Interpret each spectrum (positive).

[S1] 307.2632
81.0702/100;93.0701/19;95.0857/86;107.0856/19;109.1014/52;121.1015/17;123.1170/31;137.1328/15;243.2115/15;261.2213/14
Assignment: Ion C20H35O2+, likely [M+H]+ of C20H34O2; structure open. Class: Fatty Acyls. Estimated probability 0.97. Eluted at 640 s.
Fragment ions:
261.2213 C18H29O+ (loss of C2H6O)
243.2115 C18H27+ (loss of C2H8O2)
137.1328 C10H17+
123.1170 C9H15+
121.1015 C9H13+
109.1014 C8H13+
107.0856 C8H11+
95.0857 C7H11+
93.0701 C7H9+
81.0702 C6H9+

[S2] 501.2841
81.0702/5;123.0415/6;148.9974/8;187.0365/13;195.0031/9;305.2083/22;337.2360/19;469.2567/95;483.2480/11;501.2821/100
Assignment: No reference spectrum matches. Formula: undetermined. Precursor loses CH4O to 469.2567. By mass alone: 81.0702 C6H9+. Eluted at 745 s.

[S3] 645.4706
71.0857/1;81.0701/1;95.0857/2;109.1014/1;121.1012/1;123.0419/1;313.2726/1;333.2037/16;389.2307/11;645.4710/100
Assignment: Tentative composition C37H66NaO7+. Estimated probability 0.56. Eluted at 762 s.
Fragment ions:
645.4710 C37H66NaO7+ (precursor)
389.2307 C21H34NaO5+
333.2037 C18H30NaO4+
123.0419 C5H8NaO2+
121.1012 C9H13+
109.1014 C8H13+
95.0857 C7H11+
81.0701 C6H9+
71.0857 C5H11+

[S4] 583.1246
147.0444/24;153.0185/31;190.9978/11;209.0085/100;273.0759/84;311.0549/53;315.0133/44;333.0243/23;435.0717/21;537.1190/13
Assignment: Tentative composition C32H23O11+. Estimated probability 0.78. Eluted at 655 s.
Fragment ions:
537.1190 C31H21O9+ (loss of CH2O2)
435.0717 C23H15O9+
333.0243 C15H9O9+
311.0549 C17H11O6+
273.0759 C15H13O5+
209.0085 C9H5O6+
153.0185 C7H5O4+
147.0444 C9H7O2+

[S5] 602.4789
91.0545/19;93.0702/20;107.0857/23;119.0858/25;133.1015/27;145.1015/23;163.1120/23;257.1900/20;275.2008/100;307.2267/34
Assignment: Tentative composition C37H64NO5+. Estimated probability 0.56. Eluted at 796 s.
Fragment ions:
307.2267 C19H31O3+
275.2008 C18H27O2+
257.1900 C18H25O+
163.1120 C11H15O+
145.1015 C11H13+
133.1015 C10H13+
119.0858 C9H11+
107.0857 C8H11+
93.0702 C7H9+
91.0545 C7H7+

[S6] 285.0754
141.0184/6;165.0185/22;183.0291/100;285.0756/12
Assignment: Ion C16H13O5+, likely [M+H]+ of C16H12O5; structure open. Estimated probability 0.73. Eluted at 741 s.
Fragment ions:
285.0756 C16H13O5+ (precursor)
183.0291 C8H7O5+
165.0185 C8H5O4+
141.0184 C6H5O4+

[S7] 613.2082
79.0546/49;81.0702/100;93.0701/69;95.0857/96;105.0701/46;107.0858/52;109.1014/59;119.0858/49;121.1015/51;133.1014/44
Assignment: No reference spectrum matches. Ranked ion formulas (unconfirmed): C35H33O10+ 0.26. By mass alone: 133.1014 C10H13+, 121.1015 C9H13+, 119.0858 C9H11+, 109.1014 C8H13+, 107.0858 C8H11+, 105.0701 C8H9+, 95.0857 C7H11+, 93.0701 C7H9+, 81.0702 C6H9+, 79.0546 C6H7+. Eluted at 778 s.

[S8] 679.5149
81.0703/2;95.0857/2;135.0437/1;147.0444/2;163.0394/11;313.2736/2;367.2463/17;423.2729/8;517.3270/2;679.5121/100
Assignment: Ion C38H72NaO8+, likely [M+Na]+ of C38H72O8; structure open. Estimated probability 0.87. Eluted at 734 s.
Fragment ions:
679.5121 C38H72NaO8+ (precursor)
423.2729 C22H40NaO6+
367.2463 C19H36NaO5+
313.2736 C19H37O3+
163.0394 C9H7O3+
147.0444 C9H7O2+
135.0437 C8H7O2+
95.0857 C7H11+
81.0703 C6H9+

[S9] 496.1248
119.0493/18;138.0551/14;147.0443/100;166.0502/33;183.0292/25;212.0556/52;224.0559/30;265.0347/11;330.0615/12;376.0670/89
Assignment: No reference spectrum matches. Ranked ion formulas (unconfirmed): C25H22NO10+ 0.78. Under C25H22NO10+: fragments: 376.0670 C17H14NO9+, 330.0615 C16H12NO7+, 265.0347 C12H9O7+, 224.0559 C10H10NO5+, 212.0556 C9H10NO5+, 183.0292 C8H7O5+, 166.0502 C8H8NO3+, 147.0443 C9H7O2+, 138.0551 C7H8NO2+, 119.0493 C8H7O+. Eluted at 624 s.

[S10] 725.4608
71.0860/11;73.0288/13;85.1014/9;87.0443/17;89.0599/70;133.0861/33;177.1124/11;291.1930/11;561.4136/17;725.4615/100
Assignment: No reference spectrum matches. Formula: undetermined. By mass alone: 133.0861 C6H13O3+, 89.0599 C4H9O2+, 87.0443 C4H7O2+, 85.1014 C6H13+, 73.0288 C3H5O2+, 71.0860 C5H11+. Eluted at 811 s.

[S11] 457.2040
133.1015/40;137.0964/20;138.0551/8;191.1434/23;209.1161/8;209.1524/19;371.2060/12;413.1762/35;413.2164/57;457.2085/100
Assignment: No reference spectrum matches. Formula: undetermined. By mass alone: 138.0551 C7H8NO2+, 137.0964 C9H13O+, 133.1015 C10H13+. Eluted at 589 s.

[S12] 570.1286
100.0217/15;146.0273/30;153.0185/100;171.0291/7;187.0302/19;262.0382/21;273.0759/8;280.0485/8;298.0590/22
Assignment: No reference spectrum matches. Ranked ion formulas (unconfirmed): C24H28NO13S+ 0.88. If right, neutral C24H24O13S, [M+NH4]+. Under C24H28NO13S+: assigned ions: 298.0590 C9H16NO8S+, 280.0485 C9H14NO7S+, 273.0759 C15H13O5+, 262.0382 C9H12NO6S+, 171.0291 C7H7O5+, 153.0185 C7H5O4+. Eluted at 636 s.

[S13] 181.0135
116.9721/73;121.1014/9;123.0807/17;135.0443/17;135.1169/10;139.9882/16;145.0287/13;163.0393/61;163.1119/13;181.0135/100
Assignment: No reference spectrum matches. Formula: undetermined. Eluted at 667 s.

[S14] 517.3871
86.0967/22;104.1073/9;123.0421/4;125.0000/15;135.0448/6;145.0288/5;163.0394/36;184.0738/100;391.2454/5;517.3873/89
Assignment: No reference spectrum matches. Formula: undetermined. By mass alone: 104.1073 C5H14NO+, 86.0967 C5H12N+. Eluted at 690 s.

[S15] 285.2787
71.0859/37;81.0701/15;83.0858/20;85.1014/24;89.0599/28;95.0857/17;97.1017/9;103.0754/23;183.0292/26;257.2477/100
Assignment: A weak lead: FA 16:0 ethyl ester, C18H36O2, [M+H]+. Estimated probability 0.61. Eluted at 768 s.
Fragment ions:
257.2477 C16H33O2+ (loss of C2H4)
103.0754 C5H11O2+
97.1017 C7H13+
95.0857 C7H11+
85.1014 C6H13+
83.0858 C6H11+
81.0701 C6H9+
71.0859 C5H11+

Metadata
Species named by the depositors: Solanum lycopersicum
Instrument: Q Exactive
Preparation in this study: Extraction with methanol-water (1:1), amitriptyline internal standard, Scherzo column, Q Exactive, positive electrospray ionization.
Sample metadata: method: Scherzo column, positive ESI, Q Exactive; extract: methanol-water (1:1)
Data set: Tomato Endophyte Positive Mode
Tags: Tomato, Endophyte
Accession: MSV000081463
